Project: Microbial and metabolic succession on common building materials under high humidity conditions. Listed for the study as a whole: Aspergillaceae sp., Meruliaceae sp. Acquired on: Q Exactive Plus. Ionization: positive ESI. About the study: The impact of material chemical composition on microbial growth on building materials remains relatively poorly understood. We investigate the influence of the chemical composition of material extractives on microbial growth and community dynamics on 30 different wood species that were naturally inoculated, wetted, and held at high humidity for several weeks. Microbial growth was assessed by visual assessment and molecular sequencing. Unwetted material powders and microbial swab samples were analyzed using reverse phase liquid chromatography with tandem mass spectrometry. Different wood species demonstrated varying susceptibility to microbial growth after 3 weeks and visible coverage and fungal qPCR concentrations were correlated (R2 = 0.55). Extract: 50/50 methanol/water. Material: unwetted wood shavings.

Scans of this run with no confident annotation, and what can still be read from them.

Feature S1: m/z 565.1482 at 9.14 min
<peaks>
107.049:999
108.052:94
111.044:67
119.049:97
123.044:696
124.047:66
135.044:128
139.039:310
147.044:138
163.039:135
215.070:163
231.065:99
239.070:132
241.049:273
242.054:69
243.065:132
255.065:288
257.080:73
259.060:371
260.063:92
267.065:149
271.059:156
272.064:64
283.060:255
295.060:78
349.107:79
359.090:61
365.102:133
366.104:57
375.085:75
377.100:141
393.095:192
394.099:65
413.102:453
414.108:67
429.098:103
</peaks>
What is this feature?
Formula candidates: C33H25O9+ 0.53; C25H29N2O11S+ 0.09. Under C33H25O9+: assigned ions: 413.102 C25H17O6+, 393.095 C22H17O7+, 375.085 C22H15O6+, 365.102 C21H17O6+, 359.090 C22H15O5+, 349.107 C21H17O5+, 295.060 C17H11O5+, 283.060 C16H11O5+, 271.059 C15H11O5+, 267.065 C16H11O4+, 259.060 C14H11O5+, 257.080 C15H13O4+, 255.065 C15H11O4+, 243.065 C14H11O4+, 241.049 C14H9O4+, 239.070 C15H11O3+, 231.065 C13H11O4+, 215.070 C13H11O3+, 163.039 C9H7O3+, 147.044 C9H7O2+, 139.039 C7H7O3+, 135.044 C8H7O2+, 123.044 C7H7O2+, 119.049 C8H7O+, 111.044 C6H7O2+, 107.049 C7H7O+.

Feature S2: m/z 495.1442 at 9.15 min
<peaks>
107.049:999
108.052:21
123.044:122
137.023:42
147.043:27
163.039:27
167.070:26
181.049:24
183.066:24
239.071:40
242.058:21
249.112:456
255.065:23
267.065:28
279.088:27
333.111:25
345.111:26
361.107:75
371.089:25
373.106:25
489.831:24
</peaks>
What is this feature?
Ion formula probably C30H23O7+. Another ion of the same compound would help confirm this. (p = 0.58).
Annotated peaks: 361.107 C22H17O5+; 137.023 C7H5O3+; 123.044 C7H7O2+; 107.049 C7H7O+

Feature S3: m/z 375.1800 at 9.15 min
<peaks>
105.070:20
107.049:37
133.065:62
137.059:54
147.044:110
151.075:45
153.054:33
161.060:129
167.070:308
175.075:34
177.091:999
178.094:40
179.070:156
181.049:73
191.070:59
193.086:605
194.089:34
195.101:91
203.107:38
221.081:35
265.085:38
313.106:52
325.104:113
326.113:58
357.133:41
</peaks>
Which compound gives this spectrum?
Ion C21H27O6+, likely [M+H]+ of C21H26O6; structure open. (p = 0.77).
Candidates for C21H26O6 [M+H]+, with the chance of each: Hexahydrocurcumin, COc1cc(CCC(=O)CC(O)CCc2ccc(O)c(OC)c2)ccc1O 5%; CC=Cc1cc(OC)c(O)c(C(CO)Cc2cc(OC)c(O)c(OC)c2)c1 4%; COc1cc(C2Oc3c(OC)cc(CCCO)cc3C2C)cc(OC)c1O (in silico) 4%; something else 87%
Annotated peaks: 313.106 C18H17O5+; 195.101 C11H15O3+; 193.086 C11H13O3+; 191.070 C11H11O3+; 181.049 C9H9O4+; 179.070 C10H11O3+; 177.091 C11H13O2+; 167.070 C9H11O3+; 161.060 C10H9O2+; 151.075 C9H11O2+; 147.044 C9H7O2+; 137.059 C8H9O2+; 133.065 C9H9O+

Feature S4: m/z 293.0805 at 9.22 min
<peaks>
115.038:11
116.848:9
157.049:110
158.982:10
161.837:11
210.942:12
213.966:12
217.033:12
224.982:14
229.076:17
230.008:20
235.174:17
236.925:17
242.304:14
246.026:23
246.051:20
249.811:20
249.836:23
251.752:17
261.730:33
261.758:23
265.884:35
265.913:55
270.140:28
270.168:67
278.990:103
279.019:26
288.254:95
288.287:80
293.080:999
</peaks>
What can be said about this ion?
Ion formula probably C18H13O4+.

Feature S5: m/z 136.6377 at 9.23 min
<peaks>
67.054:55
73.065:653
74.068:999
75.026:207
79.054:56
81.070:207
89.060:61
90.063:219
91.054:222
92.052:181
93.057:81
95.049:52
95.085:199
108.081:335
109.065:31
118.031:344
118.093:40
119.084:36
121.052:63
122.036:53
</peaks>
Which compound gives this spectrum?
No confident match or formula.

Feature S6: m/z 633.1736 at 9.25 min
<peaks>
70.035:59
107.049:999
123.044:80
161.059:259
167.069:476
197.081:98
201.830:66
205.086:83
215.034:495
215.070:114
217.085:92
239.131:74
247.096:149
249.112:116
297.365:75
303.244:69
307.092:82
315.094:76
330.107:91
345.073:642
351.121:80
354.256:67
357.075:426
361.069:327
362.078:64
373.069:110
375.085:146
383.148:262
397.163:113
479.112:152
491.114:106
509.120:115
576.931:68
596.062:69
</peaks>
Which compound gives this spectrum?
Small ions: 123.044 C7H7O2+, 107.049 C7H7O+.

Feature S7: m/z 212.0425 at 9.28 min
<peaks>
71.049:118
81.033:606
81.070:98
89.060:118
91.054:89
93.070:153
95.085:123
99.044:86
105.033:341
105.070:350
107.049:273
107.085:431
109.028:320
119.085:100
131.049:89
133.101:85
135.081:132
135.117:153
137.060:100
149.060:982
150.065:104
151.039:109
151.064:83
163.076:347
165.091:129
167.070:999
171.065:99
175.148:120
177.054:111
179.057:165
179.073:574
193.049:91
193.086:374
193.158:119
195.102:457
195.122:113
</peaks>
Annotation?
Small ions: 109.028 C6H5O2+, 107.049 C7H7O+, 91.054 C7H7+, 81.033 C5H5O+.

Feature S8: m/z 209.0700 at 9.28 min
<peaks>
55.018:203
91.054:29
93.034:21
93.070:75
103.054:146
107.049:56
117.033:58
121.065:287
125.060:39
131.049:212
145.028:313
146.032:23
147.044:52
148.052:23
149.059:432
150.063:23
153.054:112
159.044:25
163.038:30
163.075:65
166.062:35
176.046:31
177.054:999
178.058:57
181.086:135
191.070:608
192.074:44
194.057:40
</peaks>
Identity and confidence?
Small ions: 107.049 C7H7O+, 103.054 C8H7+, 93.070 C7H9+, 55.018 C3H3O+.

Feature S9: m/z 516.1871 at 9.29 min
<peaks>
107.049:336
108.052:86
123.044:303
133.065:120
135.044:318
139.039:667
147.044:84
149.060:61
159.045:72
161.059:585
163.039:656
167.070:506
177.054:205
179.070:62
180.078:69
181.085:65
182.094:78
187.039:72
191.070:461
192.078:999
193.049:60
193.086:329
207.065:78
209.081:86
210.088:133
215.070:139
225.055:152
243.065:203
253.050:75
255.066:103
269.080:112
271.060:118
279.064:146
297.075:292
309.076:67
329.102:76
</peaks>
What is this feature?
Formula candidates: C26H30NO10+ 0.44; C27H34NO5S2+ 0.14. Small ions: 139.039 C7H7O3+, 123.044 C7H7O2+, 107.049 C7H7O+.

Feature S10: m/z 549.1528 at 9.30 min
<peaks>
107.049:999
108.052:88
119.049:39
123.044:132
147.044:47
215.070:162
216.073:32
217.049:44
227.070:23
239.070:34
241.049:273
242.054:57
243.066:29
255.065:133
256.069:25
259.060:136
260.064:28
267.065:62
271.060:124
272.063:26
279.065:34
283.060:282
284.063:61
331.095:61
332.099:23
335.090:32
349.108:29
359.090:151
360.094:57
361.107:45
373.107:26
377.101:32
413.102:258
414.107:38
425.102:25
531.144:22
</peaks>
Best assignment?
Ion C33H25O8+, likely [M+H]+ of C33H24O8; structure open. (p = 0.86).
Annotated peaks: 413.102 C25H17O6+; 361.107 C22H17O5+; 359.090 C22H15O5+; 331.095 C21H15O4+; 283.060 C16H11O5+; 271.060 C15H11O5+; 267.065 C16H11O4+; 259.060 C14H11O5+; 255.065 C15H11O4+; 241.049 C14H9O4+; 217.049 C12H9O4+; 215.070 C13H11O3+; 147.044 C9H7O2+; 123.044 C7H7O2+; 107.049 C7H7O+

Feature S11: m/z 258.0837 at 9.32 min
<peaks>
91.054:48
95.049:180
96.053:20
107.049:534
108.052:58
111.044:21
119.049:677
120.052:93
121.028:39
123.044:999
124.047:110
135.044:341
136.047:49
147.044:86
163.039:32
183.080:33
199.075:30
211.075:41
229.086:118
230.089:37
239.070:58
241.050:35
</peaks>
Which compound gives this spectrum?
Small ions: 123.044 C7H7O2+, 107.049 C7H7O+, 95.049 C6H7O+.

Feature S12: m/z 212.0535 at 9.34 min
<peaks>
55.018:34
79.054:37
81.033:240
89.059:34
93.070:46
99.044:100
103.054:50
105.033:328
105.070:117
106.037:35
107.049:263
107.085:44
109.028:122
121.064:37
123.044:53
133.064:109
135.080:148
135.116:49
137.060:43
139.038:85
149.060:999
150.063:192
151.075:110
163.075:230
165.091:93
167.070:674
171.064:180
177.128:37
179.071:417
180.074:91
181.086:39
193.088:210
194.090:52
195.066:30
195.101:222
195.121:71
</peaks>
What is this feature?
Small ions: 139.038 C7H7O3+, 123.044 C7H7O2+, 109.028 C6H5O2+, 107.049 C7H7O+, 99.044 C5H7O2+, 81.033 C5H5O+.

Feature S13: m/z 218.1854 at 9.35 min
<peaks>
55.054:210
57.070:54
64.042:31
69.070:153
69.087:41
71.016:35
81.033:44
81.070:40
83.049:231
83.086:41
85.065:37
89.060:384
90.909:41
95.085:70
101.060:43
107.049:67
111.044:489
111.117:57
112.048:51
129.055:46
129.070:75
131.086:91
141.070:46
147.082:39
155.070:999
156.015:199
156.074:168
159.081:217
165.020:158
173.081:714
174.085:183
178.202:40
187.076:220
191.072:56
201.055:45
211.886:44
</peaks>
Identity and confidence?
Small ions: 111.117 C8H15+, 89.060 C4H9O2+, 69.070 C5H9+, 57.070 C4H9+, 55.054 C4H7+.

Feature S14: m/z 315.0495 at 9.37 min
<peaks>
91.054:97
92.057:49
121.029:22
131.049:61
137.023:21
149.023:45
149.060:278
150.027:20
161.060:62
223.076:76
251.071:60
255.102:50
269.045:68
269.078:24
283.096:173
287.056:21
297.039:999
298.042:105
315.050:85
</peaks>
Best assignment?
Ion C16H11O7+, likely [M+H]+ of C16H10O7; structure open. (p = 0.87).
Annotated peaks: 315.050 precursor; 297.039 C16H9O6+; 269.045 C15H9O5+; 149.023 C8H5O3+; 131.049 C9H7O+

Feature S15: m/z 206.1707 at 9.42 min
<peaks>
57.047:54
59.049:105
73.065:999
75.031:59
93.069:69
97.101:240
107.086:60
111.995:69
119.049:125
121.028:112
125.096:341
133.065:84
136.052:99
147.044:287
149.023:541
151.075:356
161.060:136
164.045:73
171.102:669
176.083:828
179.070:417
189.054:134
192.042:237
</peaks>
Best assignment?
No confident match or formula.

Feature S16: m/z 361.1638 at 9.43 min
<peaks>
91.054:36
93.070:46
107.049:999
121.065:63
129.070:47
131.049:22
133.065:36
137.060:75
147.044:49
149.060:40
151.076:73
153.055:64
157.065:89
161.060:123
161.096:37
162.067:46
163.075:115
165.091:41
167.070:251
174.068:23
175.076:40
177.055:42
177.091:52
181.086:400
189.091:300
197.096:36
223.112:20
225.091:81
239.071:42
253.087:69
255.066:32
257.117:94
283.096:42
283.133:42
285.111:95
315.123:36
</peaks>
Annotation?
Ion C20H25O6+, likely [M+H]+ of C20H24O6; structure open. (p = 0.87).
Annotated peaks: 285.111 C17H17O4+; 283.133 C18H19O3+; 283.096 C17H15O4+; 257.117 C16H17O3+; 225.091 C15H13O2+; 189.091 C12H13O2+; 181.086 C10H13O3+; 177.091 C11H13O2+; 177.055 C10H9O3+; 167.070 C9H11O3+; 165.091 C10H13O2+; 163.075 C10H11O2+; 161.060 C10H9O2+; 157.065 C11H9O+; 153.055 C8H9O3+; 151.076 C9H11O2+; 149.060 C9H9O2+; 147.044 C9H7O2+; 137.060 C8H9O2+; 129.070 C10H9+; 121.065 C8H9O+; 107.049 C7H7O+; 93.070 C7H9+
